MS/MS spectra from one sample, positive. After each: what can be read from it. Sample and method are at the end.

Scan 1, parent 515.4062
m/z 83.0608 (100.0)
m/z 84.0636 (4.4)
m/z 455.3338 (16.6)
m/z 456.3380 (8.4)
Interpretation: Formula candidates: C28H55N2O6+ 0.10. By mass alone: 83.0608 C4H7N2+. Retention time: 403 s.

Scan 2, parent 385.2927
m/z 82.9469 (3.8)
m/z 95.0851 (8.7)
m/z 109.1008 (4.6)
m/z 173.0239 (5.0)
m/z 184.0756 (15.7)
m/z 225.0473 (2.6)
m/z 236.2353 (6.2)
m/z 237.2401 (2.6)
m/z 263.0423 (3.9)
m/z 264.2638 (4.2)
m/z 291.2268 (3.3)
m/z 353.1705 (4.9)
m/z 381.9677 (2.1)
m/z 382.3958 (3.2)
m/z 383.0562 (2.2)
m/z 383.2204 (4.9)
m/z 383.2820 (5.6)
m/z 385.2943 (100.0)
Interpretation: Likely siloxane background ion. This scan alone may not settle the call. Retention time: 405 s.

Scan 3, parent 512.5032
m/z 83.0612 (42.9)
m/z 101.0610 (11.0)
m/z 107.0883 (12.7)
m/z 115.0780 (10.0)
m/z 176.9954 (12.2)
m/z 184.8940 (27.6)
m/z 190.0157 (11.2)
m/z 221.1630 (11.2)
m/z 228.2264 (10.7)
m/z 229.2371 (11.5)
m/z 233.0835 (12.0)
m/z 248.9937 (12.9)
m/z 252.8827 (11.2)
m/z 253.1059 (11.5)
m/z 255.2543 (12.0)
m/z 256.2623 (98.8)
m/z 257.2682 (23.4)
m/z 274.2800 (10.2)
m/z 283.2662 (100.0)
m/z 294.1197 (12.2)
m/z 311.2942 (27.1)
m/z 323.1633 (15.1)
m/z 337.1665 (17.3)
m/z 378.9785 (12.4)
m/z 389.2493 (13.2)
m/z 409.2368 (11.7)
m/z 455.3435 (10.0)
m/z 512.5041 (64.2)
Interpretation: Best ion formula, uncertain: C32H66NO3+. Some main peaks are unassigned, so the spectrum may be mixed. Retention time: 405 s.

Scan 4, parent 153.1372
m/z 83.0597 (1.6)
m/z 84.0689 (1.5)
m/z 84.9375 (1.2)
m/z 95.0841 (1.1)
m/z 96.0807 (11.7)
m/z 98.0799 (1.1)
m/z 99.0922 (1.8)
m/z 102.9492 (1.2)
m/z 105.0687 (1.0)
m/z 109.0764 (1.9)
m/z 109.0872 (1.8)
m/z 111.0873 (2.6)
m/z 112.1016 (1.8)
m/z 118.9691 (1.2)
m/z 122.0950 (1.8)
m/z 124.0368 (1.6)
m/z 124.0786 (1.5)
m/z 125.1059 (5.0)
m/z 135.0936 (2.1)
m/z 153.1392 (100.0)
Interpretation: Neutral losses: C2H4 to 125.1059, CH5N to 122.0950. By mass alone: 109.0764 C6H9N2+, 99.0922 C5H11N2+, 96.0807 C6H10N+, 83.0597 C4H7N2+. Retention time: 406 s.

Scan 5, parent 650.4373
m/z 104.1158 (9.2)
m/z 109.0994 (13.2)
m/z 150.0932 (10.5)
m/z 151.0592 (9.7)
m/z 174.9782 (18.7)
m/z 184.0725 (100.0) [C9H12O4+•]
m/z 184.8868 (14.0)
m/z 185.0804 (13.0) [C9H13O4+]
m/z 186.0801 (9.5)
m/z 198.1222 (15.7)
m/z 215.9702 (10.5)
m/z 235.9825 (10.5)
m/z 238.1518 (14.0)
m/z 264.2747 (20.9)
m/z 265.2728 (10.0)
m/z 267.2116 (8.7) [C20H27+]
m/z 285.1256 (11.5) [C14H22O4P+]
m/z 312.2885 (14.7)
m/z 315.0771 (8.7)
m/z 323.2617 (11.2) [C23H33N+•]
m/z 355.2865 (10.7) [C21H39O4+]
m/z 362.3078 (10.0) [C23H40NO2+]
m/z 462.3662 (11.7)
m/z 483.3046 (11.2)
m/z 605.4201 (15.7) [C32H62O8P+]
m/z 614.9080 (10.0)
m/z 617.3035 (11.0)
m/z 618.3608 (9.7)
Interpretation: Best ion formula, uncertain: C33H65NO9P+. This scan alone may not settle the call. Retention time: 408 s.

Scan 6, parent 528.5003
m/z 86.0988 (6.9)
m/z 90.9765 (9.7)
m/z 97.1005 (7.0) [C7H13+]
m/z 104.1136 (10.3)
m/z 163.1467 (4.4)
m/z 174.0279 (5.4)
m/z 184.0701 (7.3)
m/z 185.0801 (5.4)
m/z 198.9546 (4.7)
m/z 200.0433 (4.9)
m/z 203.0537 (4.9)
m/z 211.0745 (6.1)
m/z 222.2261 (7.5)
m/z 232.9425 (6.8)
m/z 242.2467 (11.3)
m/z 242.8477 (4.8)
m/z 248.1234 (4.7)
m/z 251.1218 (4.5)
m/z 274.8560 (5.8)
m/z 283.2629 (100.0) [C18H35O2+]
m/z 284.2630 (18.6)
m/z 286.9878 (4.8)
m/z 311.2943 (11.4) [C20H39O2+]
m/z 312.3009 (7.3)
m/z 343.1238 (4.8)
m/z 358.1715 (6.0)
m/z 525.3397 (6.6)
m/z 525.8492 (7.9)
Interpretation: Best ion formula, uncertain: C32H66NO4+. Retention time: 409 s.
Candidates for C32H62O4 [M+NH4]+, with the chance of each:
ethyl 12-dodecanoyloxyoctadecanoate, CCCCCCCCCCCC(=O)OC(CCCCCC)CCCCCCCCCCC(=O)OCC (0.14)
5-tetradecanoyloxyoctadecanoic acid, CCCCCCCCCCCCCC(=O)OC(CCCCCCCCCCCCC)CCCC(=O)O (0.05)
4-tetradecanoyloxybutyl tetradecanoate, CCCCCCCCCCCCCC(=O)OCCCCOC(=O)CCCCCCCCCCCCC (0.05)
dinonan-5-yl 7-methyltridecanedioate, CCCCC(CCCC)OC(=O)CCCCCC(C)CCCCCC(=O)OC(CCCC)CCCC (0.04)
other (0.72)

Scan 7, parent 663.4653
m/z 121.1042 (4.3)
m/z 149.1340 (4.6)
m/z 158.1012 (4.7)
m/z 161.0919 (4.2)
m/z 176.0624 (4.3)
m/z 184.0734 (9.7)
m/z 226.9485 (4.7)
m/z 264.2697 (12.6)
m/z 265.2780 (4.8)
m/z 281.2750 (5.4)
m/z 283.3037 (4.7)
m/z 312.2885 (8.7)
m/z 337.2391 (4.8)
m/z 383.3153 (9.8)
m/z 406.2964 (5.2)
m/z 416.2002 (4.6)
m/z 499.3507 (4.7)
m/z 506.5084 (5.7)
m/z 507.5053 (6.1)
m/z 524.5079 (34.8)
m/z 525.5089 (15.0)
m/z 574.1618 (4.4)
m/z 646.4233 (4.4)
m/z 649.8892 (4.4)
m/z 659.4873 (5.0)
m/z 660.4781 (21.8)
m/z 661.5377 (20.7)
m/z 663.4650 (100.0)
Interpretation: By mass alone: 161.0919 C6H13N2O3+. Retention time: 411 s.

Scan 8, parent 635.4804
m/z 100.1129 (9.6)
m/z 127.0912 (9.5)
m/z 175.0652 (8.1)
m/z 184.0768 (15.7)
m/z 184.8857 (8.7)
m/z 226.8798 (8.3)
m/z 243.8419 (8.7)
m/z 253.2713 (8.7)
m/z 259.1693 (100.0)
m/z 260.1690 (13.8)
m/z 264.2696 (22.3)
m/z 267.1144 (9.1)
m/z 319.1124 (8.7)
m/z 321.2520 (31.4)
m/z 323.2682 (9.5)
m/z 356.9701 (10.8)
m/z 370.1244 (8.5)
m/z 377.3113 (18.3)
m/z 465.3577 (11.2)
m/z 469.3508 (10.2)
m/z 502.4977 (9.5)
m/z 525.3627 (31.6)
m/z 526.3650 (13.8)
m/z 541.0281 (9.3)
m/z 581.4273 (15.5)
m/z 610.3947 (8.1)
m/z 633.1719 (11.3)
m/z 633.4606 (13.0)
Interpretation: Best ion formula, uncertain: C40H63N2O4+. This scan alone may not settle the call. Retention time: 411 s.

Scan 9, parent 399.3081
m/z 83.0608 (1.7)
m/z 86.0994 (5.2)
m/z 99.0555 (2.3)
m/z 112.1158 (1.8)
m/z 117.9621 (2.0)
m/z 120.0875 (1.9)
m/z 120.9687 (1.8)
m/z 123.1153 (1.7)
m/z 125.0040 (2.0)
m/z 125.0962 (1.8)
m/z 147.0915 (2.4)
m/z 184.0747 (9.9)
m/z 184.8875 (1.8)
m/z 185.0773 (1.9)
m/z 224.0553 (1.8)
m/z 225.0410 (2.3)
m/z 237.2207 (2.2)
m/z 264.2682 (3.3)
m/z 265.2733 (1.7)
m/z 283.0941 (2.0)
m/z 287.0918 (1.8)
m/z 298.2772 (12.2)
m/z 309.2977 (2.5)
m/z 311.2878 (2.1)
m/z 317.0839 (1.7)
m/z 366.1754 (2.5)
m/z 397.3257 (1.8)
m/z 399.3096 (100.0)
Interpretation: By mass alone: 147.0915 C9H11N2+, 99.0555 C4H7N2O+, 83.0608 C4H7N2+. Retention time: 413 s.

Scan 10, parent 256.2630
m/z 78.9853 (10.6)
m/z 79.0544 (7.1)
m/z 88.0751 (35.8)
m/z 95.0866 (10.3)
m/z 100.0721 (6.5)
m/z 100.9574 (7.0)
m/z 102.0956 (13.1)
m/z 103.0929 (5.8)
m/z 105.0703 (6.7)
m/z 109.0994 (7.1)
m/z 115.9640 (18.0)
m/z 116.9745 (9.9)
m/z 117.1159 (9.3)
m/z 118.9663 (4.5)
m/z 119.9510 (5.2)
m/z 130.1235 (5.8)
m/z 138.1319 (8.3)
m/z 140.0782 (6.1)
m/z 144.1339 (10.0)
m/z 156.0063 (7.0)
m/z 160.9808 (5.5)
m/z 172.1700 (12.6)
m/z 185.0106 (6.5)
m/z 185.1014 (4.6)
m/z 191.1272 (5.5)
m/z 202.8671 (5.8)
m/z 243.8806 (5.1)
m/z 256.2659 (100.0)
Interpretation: By mass alone: 130.1235 C7H16NO+, 88.0751 C4H10NO+. Retention time: 414 s.

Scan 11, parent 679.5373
m/z 125.0012 (3.5)
m/z 184.8927 (5.0)
m/z 189.1252 (3.1)
m/z 200.9535 (6.1)
m/z 294.2902 (4.2)
m/z 312.2865 (13.9)
m/z 313.2939 (5.3)
m/z 323.2643 (3.4)
m/z 520.5076 (8.5) [C34H66NO2+]
m/z 521.5204 (5.6)
m/z 538.5204 (100.0) [C34H68NO3+]
m/z 539.5245 (41.6)
m/z 540.5197 (5.9)
m/z 541.5429 (3.8)
Interpretation: C36H76N2O7P+; most likely C36H75N2O7P as [M+H]+. No structure assigned. This scan alone may not settle the call. Retention time: 415 s.

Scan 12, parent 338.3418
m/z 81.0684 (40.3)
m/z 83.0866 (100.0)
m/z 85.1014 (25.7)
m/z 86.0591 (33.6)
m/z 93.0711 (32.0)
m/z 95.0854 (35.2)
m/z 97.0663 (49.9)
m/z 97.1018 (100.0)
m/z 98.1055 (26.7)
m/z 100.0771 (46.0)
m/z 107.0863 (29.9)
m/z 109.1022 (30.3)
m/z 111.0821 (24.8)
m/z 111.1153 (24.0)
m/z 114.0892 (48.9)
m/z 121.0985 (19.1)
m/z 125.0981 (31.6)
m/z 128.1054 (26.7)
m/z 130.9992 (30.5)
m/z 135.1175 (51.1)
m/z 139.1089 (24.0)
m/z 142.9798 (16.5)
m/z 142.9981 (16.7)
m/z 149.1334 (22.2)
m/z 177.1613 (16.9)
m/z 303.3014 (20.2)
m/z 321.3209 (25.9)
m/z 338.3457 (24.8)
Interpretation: The ion is C22H44NO+. This scan alone may not settle the call. Retention time: 417 s.

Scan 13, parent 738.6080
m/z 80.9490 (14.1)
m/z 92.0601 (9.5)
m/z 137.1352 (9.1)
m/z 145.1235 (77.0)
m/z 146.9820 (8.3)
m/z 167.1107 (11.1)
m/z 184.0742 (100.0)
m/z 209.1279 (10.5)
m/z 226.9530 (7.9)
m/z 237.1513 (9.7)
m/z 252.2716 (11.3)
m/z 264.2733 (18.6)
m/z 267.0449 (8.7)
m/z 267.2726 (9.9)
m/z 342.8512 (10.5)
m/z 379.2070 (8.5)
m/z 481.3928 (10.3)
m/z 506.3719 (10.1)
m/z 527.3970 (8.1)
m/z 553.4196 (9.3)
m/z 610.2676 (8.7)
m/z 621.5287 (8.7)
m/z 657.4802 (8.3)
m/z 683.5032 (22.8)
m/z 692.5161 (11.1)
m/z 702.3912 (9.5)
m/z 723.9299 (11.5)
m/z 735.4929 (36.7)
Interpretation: By mass alone: 145.1235 C8H17O2+. Retention time: 418 s.

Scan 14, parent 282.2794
m/z 79.0540 (32.8) [C6H7+]
m/z 80.0584 (14.7)
m/z 81.0693 (64.2) [C6H9+]
m/z 83.0854 (100.0) [C6H11+]
m/z 86.0634 (19.2)
m/z 93.0715 (54.8)
m/z 95.0847 (85.7)
m/z 97.0659 (59.6) [C6H9O+]
m/z 97.1012 (98.9) [C7H13+]
m/z 98.0681 (26.1)
m/z 100.0761 (60.2) [C5H10NO+]
m/z 107.0864 (35.2) [C8H11+]
m/z 111.0792 (14.5)
m/z 111.1188 (20.9)
m/z 114.0910 (37.3) [C6H12NO+]
m/z 121.1008 (54.8) [C9H13+]
m/z 125.0967 (18.7) [C8H13O+]
m/z 128.1064 (31.1) [C7H14NO+]
m/z 135.1162 (44.0) [C10H15+]
m/z 139.1124 (28.8) [C9H15O+]
m/z 149.1333 (38.7) [C11H17+]
m/z 153.1243 (23.0)
m/z 192.8736 (15.6)
m/z 198.1831 (16.6)
m/z 228.8931 (25.5)
m/z 247.2366 (19.6)
m/z 265.2553 (22.5)
m/z 282.2799 (38.1) [C18H36NO+ precursor]
Interpretation: C18H36NO+; most likely C18H35NO as [M+H]+. No structure assigned. Retention time: 419 s.

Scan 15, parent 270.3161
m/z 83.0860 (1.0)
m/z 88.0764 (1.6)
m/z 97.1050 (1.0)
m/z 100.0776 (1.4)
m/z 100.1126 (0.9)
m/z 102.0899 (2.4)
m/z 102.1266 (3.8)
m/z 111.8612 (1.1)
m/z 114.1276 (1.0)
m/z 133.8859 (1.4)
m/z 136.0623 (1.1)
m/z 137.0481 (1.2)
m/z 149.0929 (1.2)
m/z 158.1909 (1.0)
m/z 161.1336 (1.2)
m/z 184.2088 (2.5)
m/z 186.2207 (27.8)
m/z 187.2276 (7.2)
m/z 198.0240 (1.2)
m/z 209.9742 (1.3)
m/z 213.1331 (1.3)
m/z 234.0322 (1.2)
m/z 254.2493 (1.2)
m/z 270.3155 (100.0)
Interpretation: The ion is C18H40N+. This scan alone may not settle the call. Retention time: 422 s.

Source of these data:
Source given for the study: multiple bacteria species
Instrument: maXis
This injection: medium: fecal culture medium with bile salts; extract: methanol; strain: Stomatobaculum longum ACC2; material: bacterial culture; time: 72 h anaerobic incubation; method: polar C18 reverse phase, positive ESI, maXis Q-ToF
Project: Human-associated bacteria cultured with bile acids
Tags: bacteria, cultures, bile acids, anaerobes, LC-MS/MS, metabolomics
